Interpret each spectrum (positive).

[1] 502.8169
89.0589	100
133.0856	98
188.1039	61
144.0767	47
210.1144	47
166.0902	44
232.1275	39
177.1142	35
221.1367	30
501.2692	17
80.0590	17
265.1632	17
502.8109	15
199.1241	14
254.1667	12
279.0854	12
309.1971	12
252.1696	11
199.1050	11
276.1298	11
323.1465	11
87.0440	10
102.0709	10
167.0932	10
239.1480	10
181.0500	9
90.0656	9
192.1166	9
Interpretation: Low-mass fragments fit 133.0856 C6H13O3+, 89.0589 C4H9O2+, 87.0440 C4H7O2+. Possible markers: 133.0856 (polyethylene glycol unit), 89.0589 (polyethylene glycol unit). Eluted at 198 s.

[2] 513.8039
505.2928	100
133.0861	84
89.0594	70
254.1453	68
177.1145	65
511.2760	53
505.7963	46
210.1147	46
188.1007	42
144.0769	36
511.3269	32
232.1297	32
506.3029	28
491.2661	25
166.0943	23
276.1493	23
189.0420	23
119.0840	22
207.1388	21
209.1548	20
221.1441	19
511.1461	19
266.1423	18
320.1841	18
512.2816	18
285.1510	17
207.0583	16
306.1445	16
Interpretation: Low-mass fragments fit 133.0861 C6H13O3+, 89.0594 C4H9O2+. Possible markers: 133.0861 (polyethylene glycol unit), 89.0594 (polyethylene glycol unit). Eluted at 198 s.

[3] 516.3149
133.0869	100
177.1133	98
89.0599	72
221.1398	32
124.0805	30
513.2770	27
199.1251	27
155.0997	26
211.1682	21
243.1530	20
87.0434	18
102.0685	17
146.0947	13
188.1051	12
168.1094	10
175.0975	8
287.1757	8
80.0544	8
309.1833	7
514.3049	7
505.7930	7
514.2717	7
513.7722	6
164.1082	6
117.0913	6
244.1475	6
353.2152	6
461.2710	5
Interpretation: Ion formula probably C26H46NO9+. A better scan would help confirm this. Eluted at 199 s.

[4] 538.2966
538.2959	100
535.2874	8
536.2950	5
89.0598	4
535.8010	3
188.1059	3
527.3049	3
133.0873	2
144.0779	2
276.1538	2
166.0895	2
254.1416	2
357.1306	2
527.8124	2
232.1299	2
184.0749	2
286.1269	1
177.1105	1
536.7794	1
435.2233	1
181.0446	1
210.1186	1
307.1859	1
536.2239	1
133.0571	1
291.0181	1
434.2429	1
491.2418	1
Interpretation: Ion formula probably C26H45NNaO9+. Another ion of the same compound would help confirm this. Eluted at 199 s.

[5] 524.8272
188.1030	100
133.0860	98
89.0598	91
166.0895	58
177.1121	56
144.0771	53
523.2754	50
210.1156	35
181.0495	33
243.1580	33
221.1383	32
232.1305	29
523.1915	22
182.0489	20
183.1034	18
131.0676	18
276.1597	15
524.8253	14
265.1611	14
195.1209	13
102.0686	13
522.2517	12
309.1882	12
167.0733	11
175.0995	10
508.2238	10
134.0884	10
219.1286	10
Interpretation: Low-mass fragments fit 133.0860 C6H13O3+, 89.0598 C4H9O2+. Possible markers: 133.0860 (polyethylene glycol unit), 89.0598 (polyethylene glycol unit). Eluted at 200 s.

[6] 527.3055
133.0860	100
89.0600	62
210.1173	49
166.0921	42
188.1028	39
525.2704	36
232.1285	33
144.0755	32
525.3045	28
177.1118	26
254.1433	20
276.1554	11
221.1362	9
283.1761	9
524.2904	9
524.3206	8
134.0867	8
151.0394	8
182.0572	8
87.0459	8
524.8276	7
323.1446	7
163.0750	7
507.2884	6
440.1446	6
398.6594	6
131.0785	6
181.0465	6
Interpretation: Ion formula probably C24H47O12+. A better scan would help confirm this. Eluted at 201 s.

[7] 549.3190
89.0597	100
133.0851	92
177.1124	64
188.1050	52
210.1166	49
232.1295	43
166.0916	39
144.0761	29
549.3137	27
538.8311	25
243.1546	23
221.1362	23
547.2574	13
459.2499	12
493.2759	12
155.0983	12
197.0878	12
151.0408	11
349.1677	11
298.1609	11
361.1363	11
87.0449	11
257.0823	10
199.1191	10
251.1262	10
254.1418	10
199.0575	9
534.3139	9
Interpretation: Low-mass fragments fit 144.0761 C5H10N3O2+, 89.0597 C4H9O2+. Possible markers: 89.0597 (polyethylene glycol unit). Eluted at 202 s.

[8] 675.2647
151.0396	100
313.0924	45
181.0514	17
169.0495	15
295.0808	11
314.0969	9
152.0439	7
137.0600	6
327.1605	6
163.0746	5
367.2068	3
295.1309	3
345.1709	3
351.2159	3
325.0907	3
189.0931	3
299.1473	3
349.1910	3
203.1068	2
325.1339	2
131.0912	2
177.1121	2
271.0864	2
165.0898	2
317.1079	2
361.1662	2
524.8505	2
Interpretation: Tentatively COc1cc(CC(CO)C(CO)Cc2ccc(OC3OC(COC(=O)c4ccc(O)c(OC)c4)C(O)C(O)C3O)c(OC)c2)ccc1O or a related isomer (C34H42O14, [M+H]+). (p = 0.52). Eluted at 202 s.
Fragment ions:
- 313.0924: C14H17O8+
- 295.0808: C14H15O7+
- 169.0495: C8H9O4+
- 163.0746: C10H11O2+
- 151.0396: C8H7O3+
- 137.0600: C8H9O2+
Chance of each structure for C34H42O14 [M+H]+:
- COc1cc(CC(CO)C(CO)Cc2ccc(OC3OC(COC(=O)c4ccc(O)c(OC)c4)C(O)C(O)C3O)c(OC)c2)ccc1O (0.41)
- none of these (0.59)

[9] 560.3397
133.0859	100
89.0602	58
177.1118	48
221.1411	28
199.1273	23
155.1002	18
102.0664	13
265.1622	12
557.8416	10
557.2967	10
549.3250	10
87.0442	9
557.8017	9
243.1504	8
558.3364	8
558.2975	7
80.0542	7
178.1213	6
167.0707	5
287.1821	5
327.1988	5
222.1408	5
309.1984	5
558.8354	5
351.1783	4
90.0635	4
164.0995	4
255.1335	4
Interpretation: Ion formula probably C28H50NO10+. A better scan would help confirm this. (p = 0.76). Eluted at 204 s.
Fragment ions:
- 221.1411: C13H19NO2+•
- 177.1118: C8H17O4+
- 167.0707: C9H11O3+
- 133.0859: C6H13O3+
- 89.0602: C4H9O2+
- 87.0442: C4H7O2+

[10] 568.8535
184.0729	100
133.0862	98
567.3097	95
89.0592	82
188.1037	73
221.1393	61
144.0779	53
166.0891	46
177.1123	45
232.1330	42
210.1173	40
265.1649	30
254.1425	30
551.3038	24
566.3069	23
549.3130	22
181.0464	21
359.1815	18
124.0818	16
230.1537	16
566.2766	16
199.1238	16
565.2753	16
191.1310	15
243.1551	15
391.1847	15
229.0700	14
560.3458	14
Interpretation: Low-mass fragments fit 133.0862 C6H13O3+, 89.0592 C4H9O2+. Possible markers: 133.0862 (polyethylene glycol unit), 89.0592 (polyethylene glycol unit). Eluted at 205 s.

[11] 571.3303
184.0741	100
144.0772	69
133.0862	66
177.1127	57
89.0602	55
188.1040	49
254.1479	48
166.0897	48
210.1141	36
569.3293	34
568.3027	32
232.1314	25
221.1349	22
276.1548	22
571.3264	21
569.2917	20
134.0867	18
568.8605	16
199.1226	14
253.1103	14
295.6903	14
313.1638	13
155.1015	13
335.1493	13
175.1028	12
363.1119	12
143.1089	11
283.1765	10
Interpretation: Low-mass fragments fit 133.0862 C6H13O3+, 89.0602 C4H9O2+. Possible markers: 133.0862 (polyethylene glycol unit), 89.0602 (polyethylene glycol unit). Eluted at 205 s.

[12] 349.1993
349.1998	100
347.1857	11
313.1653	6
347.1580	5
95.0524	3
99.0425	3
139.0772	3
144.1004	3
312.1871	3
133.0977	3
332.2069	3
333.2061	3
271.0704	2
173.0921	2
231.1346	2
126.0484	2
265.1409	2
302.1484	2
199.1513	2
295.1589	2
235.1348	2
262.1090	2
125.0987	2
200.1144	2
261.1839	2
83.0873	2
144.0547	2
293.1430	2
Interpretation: Ion formula probably C20H29O5+. A better scan would help confirm this. Eluted at 205 s.

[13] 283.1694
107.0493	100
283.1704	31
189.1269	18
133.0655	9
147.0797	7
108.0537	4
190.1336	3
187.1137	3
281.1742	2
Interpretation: The ion is C19H23O2+. A better scan would help confirm this. (p = 0.92). Eluted at 207 s.
Fragment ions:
- 283.1704: C19H23O2+ (precursor)
- 189.1269: C13H17O+
- 147.0797: C10H11O+
- 133.0655: C9H9O+
- 107.0493: C7H7O+

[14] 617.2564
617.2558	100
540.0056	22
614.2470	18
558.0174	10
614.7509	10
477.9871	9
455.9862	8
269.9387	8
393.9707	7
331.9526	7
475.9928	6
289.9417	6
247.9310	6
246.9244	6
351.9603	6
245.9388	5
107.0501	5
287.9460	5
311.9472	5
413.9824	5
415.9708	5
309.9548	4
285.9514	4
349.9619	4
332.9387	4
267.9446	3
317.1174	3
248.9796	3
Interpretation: Ion formula probably C30H42NaO12+. A better scan would help confirm this. Eluted at 207 s.

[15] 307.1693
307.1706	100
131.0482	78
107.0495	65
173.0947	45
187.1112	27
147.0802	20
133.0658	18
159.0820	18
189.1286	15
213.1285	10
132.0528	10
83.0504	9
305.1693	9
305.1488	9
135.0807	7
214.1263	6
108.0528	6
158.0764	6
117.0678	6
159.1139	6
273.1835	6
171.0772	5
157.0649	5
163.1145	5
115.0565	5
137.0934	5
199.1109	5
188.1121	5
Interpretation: Low-mass fragments fit 135.0807 C9H11O+, 107.0495 C7H7O+. Eluted at 208 s.

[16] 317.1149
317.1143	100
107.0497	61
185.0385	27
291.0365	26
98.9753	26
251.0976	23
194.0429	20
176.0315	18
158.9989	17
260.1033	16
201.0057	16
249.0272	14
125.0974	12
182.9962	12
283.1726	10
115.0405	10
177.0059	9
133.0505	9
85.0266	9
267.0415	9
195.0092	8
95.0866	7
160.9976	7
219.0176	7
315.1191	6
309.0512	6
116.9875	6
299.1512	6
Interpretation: Ion formula probably C19H18NaO3+. Another ion of the same compound would help confirm this. Much of the strong signal is not assigned to this ion. Eluted at 208 s.

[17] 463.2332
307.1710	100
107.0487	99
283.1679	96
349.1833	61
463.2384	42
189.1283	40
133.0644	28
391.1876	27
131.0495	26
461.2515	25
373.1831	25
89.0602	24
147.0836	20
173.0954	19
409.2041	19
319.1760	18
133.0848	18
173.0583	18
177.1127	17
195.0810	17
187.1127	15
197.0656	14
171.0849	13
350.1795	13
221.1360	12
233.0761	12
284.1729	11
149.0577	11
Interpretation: The ion is C25H35O8+. A better scan would help confirm this. Eluted at 208 s.

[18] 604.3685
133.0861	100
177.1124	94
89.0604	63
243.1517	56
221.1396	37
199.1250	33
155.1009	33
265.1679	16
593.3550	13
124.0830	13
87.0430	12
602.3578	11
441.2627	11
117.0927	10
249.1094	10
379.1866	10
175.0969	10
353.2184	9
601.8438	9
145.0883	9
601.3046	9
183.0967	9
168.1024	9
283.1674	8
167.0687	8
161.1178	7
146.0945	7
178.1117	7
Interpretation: The ion is C30H54NO11+. A better scan would help confirm this. (p = 0.90). Eluted at 209 s.
Fragment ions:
- 441.2627: C27H37O5+
- 265.1679: C15H23NO3+•
- 221.1396: C13H19NO2+•
- 177.1124: C8H17O4+
- 175.0969: C8H15O4+
- 168.1024: C9H14NO2+
- 161.1178: C8H17O3+
- 133.0861: C6H13O3+
- 89.0604: C4H9O2+
- 87.0430: C4H7O2+

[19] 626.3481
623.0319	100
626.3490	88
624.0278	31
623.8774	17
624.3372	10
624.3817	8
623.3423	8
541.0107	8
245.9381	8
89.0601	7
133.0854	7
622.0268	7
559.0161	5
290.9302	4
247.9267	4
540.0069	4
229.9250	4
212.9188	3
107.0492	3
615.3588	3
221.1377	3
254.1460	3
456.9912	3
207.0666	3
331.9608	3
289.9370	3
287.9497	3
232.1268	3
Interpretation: Ion formula probably C30H53NNaO11+. Another ion of the same compound would help confirm this. Much of the strong signal is not assigned to this ion. Eluted at 209 s.
